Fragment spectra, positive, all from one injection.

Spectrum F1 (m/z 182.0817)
67.0546 3
72.9374 10
90.9478 4
91.0543 7 C7H7+ (loss of C2H5NO3)
93.0700 6 C7H9+ (loss of C2H3NO3)
95.0856 14 C7H11+ (loss of C2HNO3)
109.1014 6
112.9670 6
113.9639 94
119.0858 15
121.1014 5
123.0807 7 C8H11O+ (loss of CHNO2)
123.1171 8
131.9746 20
136.0761 81 C8H10NO+ (loss of CH2O2)
137.0794 7
137.0965 7
141.9589 23
159.9693 14
164.0708 100 C9H10NO2+ (loss of H2O)
165.0742 10
165.0912 4
Interpretation: Likely formula C9H11NO3 ([M+H]+, ion C9H12NO3+). Estimated probability 0.89. Eluted at 175 s.

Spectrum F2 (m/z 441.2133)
55.0547 8 C4H7+
70.0655 35 C4H8N+
72.0811 26 C4H10N+
81.0337 10 C5H5O+
84.0811 7 C5H10N+
86.0965 30 C5H12N+
97.0761 38 C5H9N2+
98.0601 79 C5H8NO+
104.1070 17 C5H14NO+
107.0492 9 C7H7O+
111.0440 5 C6H7O2+
111.0805 5 C7H11O+
112.0757 6 C6H10NO+
114.1027 18 C5H12N3+
115.0868 19 C5H11N2O+
116.0708 16 C5H10NO2+
120.0810 15 C8H10N+
126.0915 8 C7H12NO+
140.0822 6 C6H10N3O+
157.1086 24 C6H13N4O+
173.0600 7 C11H9O2+
176.1073 7 C11H14NO+
184.0739 18
185.1651 7 C10H21N2O+
191.0709 6 C11H11O3+
197.1292 6 C10H17N2O2+
225.0911 56 C15H13O2+
229.1551 16 C11H21N2O3+
234.1128 5 C13H16NO3+
249.0917 5 C17H13O2+
267.1018 31 C17H15O3+
268.1048 8
285.1128 25 C17H17O4+
314.3315 5
316.1551 7 C18H22NO4+
441.2140 100 C23H29N4O5+ precursor
Interpretation: Likely formula C23H28N4O5 ([M+H]+, ion C23H29N4O5+). Estimated probability 0.74. Eluted at 173 s.
Ranked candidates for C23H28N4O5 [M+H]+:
0.13 N=C(N)NCCCCNC(=O)C1c2cc(CCC(=O)O)ccc2OC1c1ccc(O)cc1 (in silico)
0.03 N=C(N)NCCCCNC(=O)C1C(c2ccc(O)cc2)C(C(=O)O)C1c1ccc(O)cc1 (in silico)
0.84 something else

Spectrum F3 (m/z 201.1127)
67.0546 4 C5H7+
69.0702 5 C5H9+
71.0859 10 C5H11+
81.0701 11 C6H9+
86.0602 100
87.0442 9 C4H7O2+
91.0543 10 C7H7+
93.0700 12 C7H9+
95.0856 23 C7H11+
97.0650 9 C6H9O+
99.0442 4 C5H7O2+
99.0807 9 C6H11O+
101.0235 12 C4H5O3+
104.0708 18
109.1013 14 C8H13+ (loss of C2H4O4)
116.0708 4
119.0858 63 C9H11+ (loss of CH6O4)
120.0892 5
121.1015 11 C9H13+ (loss of CH4O4)
123.0807 17 C8H11O+ (loss of C2H6O3)
123.1169 5 C9H15+ (loss of CH2O4)
125.0964 5 C8H13O+ (loss of C2H4O3)
131.9748 11
137.0965 62 C9H13O+ (loss of CH2O2 + H2O)
138.0998 6
139.1123 7 C9H15O+ (loss of CH2O3)
141.0916 6 C8H13O2+ (loss of C2H4O2)
147.0807 6 C10H11O+ (loss of 3 H2O)
149.0963 7
155.1067 6 C9H15O2+ (loss of CH2O2)
165.0914 9 C10H13O2+ (loss of 2 H2O)
167.1070 13
183.1019 6 C10H15O3+ (loss of H2O)
184.1336 14
197.0127 5
201.1126 29 C10H17O4+ precursor
Interpretation: Likely formula C10H16O4 ([M+H]+, ion C10H17O4+). Estimated probability 0.80. Eluted at 176 s.

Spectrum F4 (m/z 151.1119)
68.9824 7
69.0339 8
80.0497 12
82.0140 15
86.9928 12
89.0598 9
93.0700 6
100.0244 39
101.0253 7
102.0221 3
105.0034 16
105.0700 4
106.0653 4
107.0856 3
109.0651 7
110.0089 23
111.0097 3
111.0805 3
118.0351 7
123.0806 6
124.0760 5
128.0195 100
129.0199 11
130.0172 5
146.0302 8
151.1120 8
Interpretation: Composition C10H15O+; not identified further. Much of the strong signal is not assigned to this ion. Eluted at 173 s.

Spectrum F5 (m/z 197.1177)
58.0656 17
67.0546 15 C5H7+
71.0495 11 C4H7O+
81.0701 14 C6H9+
85.0286 24 C4H5O2+
93.0698 25 C7H9+
95.0494 12 C6H7O+
95.0856 31 C7H11+
96.0444 13
97.0649 18 C6H9O+
99.0441 13 C5H7O2+ (loss of C6H10O)
107.0858 27 C8H11+ (loss of C3H6O3)
108.0810 31
109.0651 16 C7H9O+ (loss of C4H8O2)
109.1014 20 C8H13+ (loss of C3H4O3)
111.0806 13 C7H11O+ (loss of C4H6O2)
119.0859 31 C9H11+ (loss of C2H6O3)
121.0653 13 C8H9O+ (loss of C3H8O2)
121.1015 23 C9H13+ (loss of C2H4O3)
123.0807 21 C8H11O+ (loss of C3H6O2)
124.0760 13
125.0599 14 C7H9O2+ (loss of C4H8O)
133.1016 25 C10H13+ (loss of CH2O2 + H2O)
135.0807 16 C9H11O+ (loss of C2H6O2)
135.1169 34 C10H15+ (loss of CH2O3)
137.0602 12 C8H9O2+ (loss of C3H8O)
137.0964 36 C9H13O+ (loss of C2H4O2)
139.0758 19 C8H11O2+ (loss of C3H6O)
151.0394 26
151.1120 17 C10H15O+ (loss of CH2O2)
152.1072 100
161.0963 21 C11H13O+ (loss of 2 H2O)
179.0706 19
179.1070 79 C11H15O2+ (loss of H2O)
180.1021 20
197.1181 63 C11H17O3+ precursor
Interpretation: Composition C11H17O3+; not identified further. Estimated probability 0.92. Eluted at 174 s.
Ranked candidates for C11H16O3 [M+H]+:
0.19 Loliolide, CC1(C)CC(O)CC2(C)OC(=O)C=C12
0.81 something else

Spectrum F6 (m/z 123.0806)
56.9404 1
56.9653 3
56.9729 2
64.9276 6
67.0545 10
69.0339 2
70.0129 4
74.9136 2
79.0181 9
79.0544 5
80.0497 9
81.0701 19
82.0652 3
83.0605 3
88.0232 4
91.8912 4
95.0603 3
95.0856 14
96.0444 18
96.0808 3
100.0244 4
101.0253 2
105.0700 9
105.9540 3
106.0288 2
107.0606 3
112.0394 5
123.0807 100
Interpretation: Composition C8H11O+; not identified further. Eluted at 174 s.

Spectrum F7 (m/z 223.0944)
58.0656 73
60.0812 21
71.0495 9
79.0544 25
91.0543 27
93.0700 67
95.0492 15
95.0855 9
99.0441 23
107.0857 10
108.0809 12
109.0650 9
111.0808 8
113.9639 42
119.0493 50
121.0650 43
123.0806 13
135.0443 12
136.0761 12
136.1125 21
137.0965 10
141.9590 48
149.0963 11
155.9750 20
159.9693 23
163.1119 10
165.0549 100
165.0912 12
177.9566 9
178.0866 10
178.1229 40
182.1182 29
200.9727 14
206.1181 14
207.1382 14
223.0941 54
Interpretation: Likely formula C10H16O4 ([M+Na]+, ion C10H16NaO4+). Eluted at 177 s.

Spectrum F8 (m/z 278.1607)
55.0547 17 C4H7+
67.0546 12 C5H7+
84.0445 18
87.0443 18 C4H7O2+
91.0542 31 C7H7+
95.0857 14 C7H11+
97.0649 22 C6H9O+
97.1012 33 C7H13+
98.0601 22
107.0856 15 C8H11+
109.1014 14 C8H13+
120.0811 14
125.0964 52 C8H13O+
126.0553 14
127.1119 12 C8H15O+
133.1014 25 C10H13+
135.0807 15 C9H11O+
149.0236 15 C8H5O3+
153.0912 27 C9H13O2+
161.0964 13 C11H13O+
165.0913 20 C10H13O2+
171.1019 37 C9H15O3+
179.1070 15 C11H15O2+ (loss of CH9NO4)
186.0917 13
189.1124 53 C9H17O4+ (loss of C3H7NO2)
196.1087 16
197.1178 100 C11H17O3+ (loss of CH7NO3)
215.1279 78 C11H19O4+ (loss of CH5NO2)
225.1123 30 C12H17O4+ (loss of 2 H2O + NH3)
227.1279 75
232.0972 74
243.1231 17 C12H19O5+ (loss of H2O + NH3)
245.1385 58
260.0914 13
260.1280 13
262.1075 12
Interpretation: Composition C12H24NO6+; not identified further. A better scan would help confirm this. Estimated probability 0.94. Eluted at 175 s.

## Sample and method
Organism: Homo sapiens
Acquired on: Q Exactive
Study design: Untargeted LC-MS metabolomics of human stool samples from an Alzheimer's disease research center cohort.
Material: stool
Study: U19 Stanford ADRC Samples
Keywords: metabolomics, stool samples
